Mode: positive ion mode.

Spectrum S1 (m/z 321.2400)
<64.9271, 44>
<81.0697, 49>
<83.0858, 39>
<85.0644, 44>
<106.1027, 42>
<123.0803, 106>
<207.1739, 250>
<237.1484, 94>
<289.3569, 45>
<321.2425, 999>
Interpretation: Tentative composition C20H33O3+. A better scan would help confirm this. (p = 0.54). Retention time: 6.4 min.
Peaks:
- m/z 321.2425 C20H33O3+ precursor
- m/z 237.1484 C14H21O3+ loss of C6H12
- m/z 207.1739 C14H23O+
- m/z 123.0803 C8H11O+
- m/z 85.0644 C5H9O+
- m/z 83.0858 C6H11+
- m/z 81.0697 C6H9+

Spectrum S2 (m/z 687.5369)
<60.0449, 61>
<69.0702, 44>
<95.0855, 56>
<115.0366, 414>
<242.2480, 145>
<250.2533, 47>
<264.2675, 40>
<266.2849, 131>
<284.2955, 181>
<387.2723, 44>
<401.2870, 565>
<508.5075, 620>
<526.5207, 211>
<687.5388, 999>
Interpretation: Small ions: 95.0855 C7H11+, 69.0702 C5H9+, 60.0449 C2H6NO+. No confident formula. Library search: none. Retention time: 6.4 min.

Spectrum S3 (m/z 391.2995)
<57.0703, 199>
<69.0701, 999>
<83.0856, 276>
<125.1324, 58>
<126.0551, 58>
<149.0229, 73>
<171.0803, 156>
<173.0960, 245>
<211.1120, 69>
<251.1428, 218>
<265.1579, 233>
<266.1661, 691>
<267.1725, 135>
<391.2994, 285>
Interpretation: Formula candidates: C28H39O+ (88% of fragment height). Assuming C28H39O+: assigned ions: 265.1579 C19H21O+, 251.1428 C18H19O+, 211.1120 C15H15O+, 173.0960 C12H13O+, 171.0803 C12H11O+, 125.1324 C9H17+, 83.0856 C6H11+, 69.0701 C5H9+, 57.0703 C4H9+. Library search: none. Retention time: 6.3 min.

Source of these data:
Source given for the study: environmental samples
MS platform: Q Exactive
Preparation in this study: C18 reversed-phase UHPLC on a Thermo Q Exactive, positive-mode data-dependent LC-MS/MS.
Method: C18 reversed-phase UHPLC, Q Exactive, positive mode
Title: EMP 500 Metabolomics
MassIVE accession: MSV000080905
